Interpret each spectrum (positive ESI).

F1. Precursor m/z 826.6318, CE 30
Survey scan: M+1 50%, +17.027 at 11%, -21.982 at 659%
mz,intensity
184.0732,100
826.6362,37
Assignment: Best ion formula, uncertain: C45H90NNaO8P+. Another ion of the same compound would help confirm this. Confidence 0.78. Eluted at 15.5 min.

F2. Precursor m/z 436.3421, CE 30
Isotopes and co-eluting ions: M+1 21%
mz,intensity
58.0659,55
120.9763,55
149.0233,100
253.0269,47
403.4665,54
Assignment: Best ion formula, uncertain: C26H46NO4+. Much of the strong signal is not assigned to this ion. Eluted at 15.4 min.

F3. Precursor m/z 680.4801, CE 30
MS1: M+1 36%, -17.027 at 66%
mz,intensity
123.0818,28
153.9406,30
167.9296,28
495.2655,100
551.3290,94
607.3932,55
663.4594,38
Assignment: Best ion formula, uncertain: C42H67NO4P+. A better scan would help confirm this. Eluted at 15.5 min.

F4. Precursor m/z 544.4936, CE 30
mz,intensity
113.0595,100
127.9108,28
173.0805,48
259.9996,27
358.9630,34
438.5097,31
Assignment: Ion C32H66NO5+, likely [M+NH4]+ of C32H62O5; structure open. A better scan would help confirm this. Confidence 0.70. Eluted at 15.5 min.
Fragment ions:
113.0595 C6H9O2+
173.0805 C8H13O4+

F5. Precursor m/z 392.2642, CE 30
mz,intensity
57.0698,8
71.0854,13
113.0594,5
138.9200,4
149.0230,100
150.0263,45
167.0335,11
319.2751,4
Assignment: Best ion formula, uncertain: C19H38NO7+. Another ion of the same compound would help confirm this. Confidence 0.71. The spectrum may be mixed. Eluted at 15.4 min.
Fragment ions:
57.0698 C4H9+
71.0854 C5H11+
113.0594 C6H9O2+
149.0230 C8H5O3+
167.0335 C8H7O4+

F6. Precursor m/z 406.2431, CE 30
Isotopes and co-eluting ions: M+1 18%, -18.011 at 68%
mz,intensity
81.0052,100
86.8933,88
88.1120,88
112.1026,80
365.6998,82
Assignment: Best ion formula, uncertain: C19H36NO8+. A better scan would help confirm this. Much of the strong signal is not assigned to this ion. Eluted at 15.4 min.

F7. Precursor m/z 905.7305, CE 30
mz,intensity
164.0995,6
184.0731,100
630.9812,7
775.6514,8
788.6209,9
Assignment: Probably PS O-44:1, C50H98NO9P, as [M+NH4]+. Confidence 0.82. Eluted at 15.4 min.
Fragment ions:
184.0731 C5H15NO4P+

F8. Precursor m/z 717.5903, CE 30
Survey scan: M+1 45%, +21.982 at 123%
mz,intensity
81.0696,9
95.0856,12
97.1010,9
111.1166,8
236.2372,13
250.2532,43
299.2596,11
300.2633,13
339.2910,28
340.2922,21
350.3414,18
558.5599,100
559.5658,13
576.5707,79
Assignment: Probably PE-Cer 38:1;O2, C40H81N2O6P, as [M+H]+. Confidence 0.73. Eluted at 15.5 min.
Fragment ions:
81.0696 C6H9+
95.0856 C7H11+
97.1010 C7H13+
111.1166 C8H15+
236.2372 C16H30N+
250.2532 C17H32N+
350.3414 C23H44NO+
558.5599 C38H72NO+
576.5707 C38H74NO2+

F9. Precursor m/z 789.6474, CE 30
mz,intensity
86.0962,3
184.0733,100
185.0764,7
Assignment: Best ion formula, uncertain: C44H90N2O7P+. Confidence 0.78. The spectrum may be mixed. Eluted at 15.5 min.
Fragment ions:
184.0733 C5H15NO4P+

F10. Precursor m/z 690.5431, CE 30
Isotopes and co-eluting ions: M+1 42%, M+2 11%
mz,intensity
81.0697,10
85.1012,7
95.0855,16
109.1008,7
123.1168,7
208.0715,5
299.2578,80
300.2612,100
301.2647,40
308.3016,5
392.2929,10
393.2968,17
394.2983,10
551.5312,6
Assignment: Ion formula C38H77NO7P+; adduct and structure open. Class: Glycerophospholipids. Confidence 0.99. Eluted at 15.5 min.
Fragment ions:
81.0697 C6H9+
85.1012 C6H13+
95.0855 C7H11+
109.1008 C8H13+
123.1168 C9H15+
299.2578 C18H35O3+

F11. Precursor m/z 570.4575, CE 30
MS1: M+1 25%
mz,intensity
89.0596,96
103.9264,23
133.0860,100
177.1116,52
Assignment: Ion C29H64NO9+, likely [M+NH4]+ of C29H60O9; structure open. Confidence 0.74. Eluted at 15.4 min.
Fragment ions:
89.0596 C4H9O2+
133.0860 C6H13O3+
177.1116 C8H17O4+

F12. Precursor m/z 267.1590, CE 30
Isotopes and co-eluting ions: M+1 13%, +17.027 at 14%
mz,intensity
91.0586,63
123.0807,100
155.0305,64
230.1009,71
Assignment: Ion formula C15H23O4+; adduct and structure open. Much of the strong signal is not assigned to this ion. Eluted at 15.5 min.

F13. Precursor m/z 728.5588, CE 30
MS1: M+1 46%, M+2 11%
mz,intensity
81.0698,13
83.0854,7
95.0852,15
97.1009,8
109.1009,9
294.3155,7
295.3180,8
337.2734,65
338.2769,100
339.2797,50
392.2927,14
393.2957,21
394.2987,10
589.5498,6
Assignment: Ion formula C41H79NO7P+; adduct and structure open. Class: Glycerophospholipids. Confidence 0.99. Eluted at 15.5 min.
Fragment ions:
81.0698 C6H9+
83.0854 C6H11+
95.0852 C7H11+
97.1009 C7H13+
109.1009 C8H13+
294.3155 C20H40N+
337.2734 C21H37O3+
392.2927 C20H43NO4P+

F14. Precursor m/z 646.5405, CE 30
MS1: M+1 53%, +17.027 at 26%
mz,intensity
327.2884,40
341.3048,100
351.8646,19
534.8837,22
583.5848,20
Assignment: Best ion formula, uncertain: C40H72NO5+. Eluted at 15.5 min.
Fragment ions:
327.2884 C20H39O3+
341.3048 C21H41O3+

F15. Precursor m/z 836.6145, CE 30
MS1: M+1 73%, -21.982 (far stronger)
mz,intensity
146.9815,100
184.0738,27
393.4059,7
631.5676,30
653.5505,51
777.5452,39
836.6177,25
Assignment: Probably PC 38:2, C46H88NO8P, as [M+Na]+. Another ion of the same compound would help confirm this. Confidence 0.74. Eluted at 15.5 min.
Fragment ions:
146.9815 C2H5NaO4P+
631.5676 C44H73NO+•
653.5505 C43H73O4+
836.6177 C46H88NNaO8P+ (precursor)

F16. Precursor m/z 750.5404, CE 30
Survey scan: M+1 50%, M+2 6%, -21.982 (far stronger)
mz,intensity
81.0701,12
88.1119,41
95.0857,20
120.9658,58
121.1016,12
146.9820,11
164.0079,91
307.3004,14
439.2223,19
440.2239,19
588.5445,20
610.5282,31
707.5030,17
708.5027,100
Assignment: Ion formula C41H78NNaO7P+; adduct and structure open. Class: Glycerophospholipids. Confidence 0.94. Eluted at 15.5 min.
Fragment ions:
81.0701 C6H9+
88.1119 C5H14N+
95.0857 C7H11+
121.1016 C9H13+
146.9820 C2H5NaO4P+
164.0079 C2H8NNaO4P+
439.2223 C21H37NaO6P+
610.5282 C35H74NNaO3P+

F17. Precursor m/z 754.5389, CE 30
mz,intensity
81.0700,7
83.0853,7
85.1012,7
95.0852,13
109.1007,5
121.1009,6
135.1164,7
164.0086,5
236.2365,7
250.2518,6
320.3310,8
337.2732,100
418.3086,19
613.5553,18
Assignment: Fragments with one fitting formula: 135.1164 C10H15+, 121.1009 C9H13+, 109.1007 C8H13+, 95.0852 C7H11+, 85.1012 C6H13+, 83.0853 C6H11+, 81.0700 C6H9+. The spectrum may be mixed. Eluted at 15.4 min.

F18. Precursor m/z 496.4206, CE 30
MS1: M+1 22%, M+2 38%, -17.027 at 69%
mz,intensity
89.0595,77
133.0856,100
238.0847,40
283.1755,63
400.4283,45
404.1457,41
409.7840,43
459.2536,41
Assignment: Best ion formula, uncertain: C26H58NO7+. Confidence 0.63. Eluted at 15.4 min.
Fragment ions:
283.1755 C12H27O7+
Chance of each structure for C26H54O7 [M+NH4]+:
3,6,9,12,15,18-Hexaoxadotriacontan-1-ol, CCCCCCCCCCCCCCOCCOCCOCCOCCOCCOCCO (42%)
not listed (58%)

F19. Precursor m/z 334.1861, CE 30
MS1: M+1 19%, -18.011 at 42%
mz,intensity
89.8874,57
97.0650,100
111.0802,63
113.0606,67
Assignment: Best ion formula, uncertain: C15H28NO7+. A better scan would help confirm this. Confidence 0.83. Eluted at 15.5 min.
Fragment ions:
97.0650 C6H9O+
111.0802 C7H11O+

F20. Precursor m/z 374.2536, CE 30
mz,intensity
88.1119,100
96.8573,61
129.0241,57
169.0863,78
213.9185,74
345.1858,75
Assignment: Best ion formula, uncertain: C19H36NO6+. A better scan would help confirm this. Much of the strong signal is not assigned to this ion. The spectrum may be mixed. Eluted at 15.5 min.

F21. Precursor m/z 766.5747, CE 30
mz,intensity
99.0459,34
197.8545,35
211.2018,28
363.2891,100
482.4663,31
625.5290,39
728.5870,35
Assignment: Best ion formula, uncertain: C44H81NO7P+. The spectrum may be mixed. Eluted at 15.4 min.

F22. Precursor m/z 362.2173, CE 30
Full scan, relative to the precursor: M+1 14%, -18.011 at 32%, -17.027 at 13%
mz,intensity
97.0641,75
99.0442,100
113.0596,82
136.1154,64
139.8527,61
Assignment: Best ion formula, uncertain: C17H32NO7+. Confidence 0.79. Eluted at 15.5 min.
Fragment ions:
97.0641 C6H9O+
99.0442 C5H7O2+
113.0596 C6H9O2+
Chance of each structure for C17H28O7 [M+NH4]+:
[6-oxo-6-(2-prop-2-enoyloxyethoxy)hexyl] 6-hydroxyhexanoate, C=CC(=O)OCCOC(=O)CCCCCOC(=O)CCCCCO (28%)
not listed (72%)

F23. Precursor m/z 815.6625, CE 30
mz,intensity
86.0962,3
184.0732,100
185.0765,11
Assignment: A weak lead: PC O-38:3, C46H88NO7P, [M+NH4]+. Confidence 0.57. The spectrum may be mixed. Eluted at 15.5 min.
Fragment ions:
184.0732 C5H15NO4P+

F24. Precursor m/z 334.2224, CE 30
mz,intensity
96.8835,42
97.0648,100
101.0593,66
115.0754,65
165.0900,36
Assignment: Best ion formula, uncertain: C16H32NO6+. Confidence 0.74. The spectrum may be mixed. Eluted at 15.5 min.
Fragment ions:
97.0648 C6H9O+
101.0593 C5H9O2+
115.0754 C6H11O2+
165.0900 C10H13O2+

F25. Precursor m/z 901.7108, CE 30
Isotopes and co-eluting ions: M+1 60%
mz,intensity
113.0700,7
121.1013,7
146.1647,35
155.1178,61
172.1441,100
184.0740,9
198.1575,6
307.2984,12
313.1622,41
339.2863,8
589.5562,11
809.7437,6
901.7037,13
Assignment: Fragments with one fitting formula: 172.1441 C8H18N3O+, 155.1178 C8H15N2O+, 146.1647 C7H20N3+, 121.1013 C9H13+. Eluted at 15.5 min.

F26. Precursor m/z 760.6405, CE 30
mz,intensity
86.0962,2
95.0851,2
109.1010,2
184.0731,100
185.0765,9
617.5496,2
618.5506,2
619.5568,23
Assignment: Lipid SM 38:1;O2 (C43H87N2O6P, [M+H]+); chains and positions are not fixed. The selected precursor is its M+1 isotope peak. Confidence 0.93. The spectrum may be mixed. Eluted at 15.5 min.

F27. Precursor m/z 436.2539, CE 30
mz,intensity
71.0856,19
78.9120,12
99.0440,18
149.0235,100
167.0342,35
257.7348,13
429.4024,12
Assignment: Fragments with one fitting formula: 99.0440 C5H7O2+, 71.0856 C5H11+. The spectrum may be mixed. Eluted at 15.5 min.

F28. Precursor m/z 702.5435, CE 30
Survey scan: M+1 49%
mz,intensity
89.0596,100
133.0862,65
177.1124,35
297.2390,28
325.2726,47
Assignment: Ion formula C39H77NO7P+; adduct and structure open. Class: Glycerophospholipids. A better scan would help confirm this. Confidence 0.95. Eluted at 15.5 min.
Fragment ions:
325.2726 C20H37O3+

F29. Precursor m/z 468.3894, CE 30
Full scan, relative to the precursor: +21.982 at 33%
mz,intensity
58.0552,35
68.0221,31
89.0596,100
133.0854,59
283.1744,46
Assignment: Ion C24H54NO7+, likely [M+NH4]+ of C24H50O7; structure open. Confidence 0.71. Eluted at 15.5 min.
Fragment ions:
283.1744 C12H27O7+
Chance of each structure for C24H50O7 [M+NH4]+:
Hexaethylene glycol monododecyl ether, CCCCCCCCCCCCOCCOCCOCCOCCOCCOCCO (37%)
not listed (63%)

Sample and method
Organism or sample type: Caenorhabditis elegans
MS platform: Thermo Orbitrap ID-X Tribrid
Run details: material: whole worms (day 1 adults); medium: NGM plates with OP50, 51 mM NaCl; genotype: wild type; method: positive mode lipidomics, C18; time: day 1 adult; chromatography: Reversed phase; Thermo Accucore Vanquish C18+ UHPLC (100 x 2.1mm, 1.5um)
Study: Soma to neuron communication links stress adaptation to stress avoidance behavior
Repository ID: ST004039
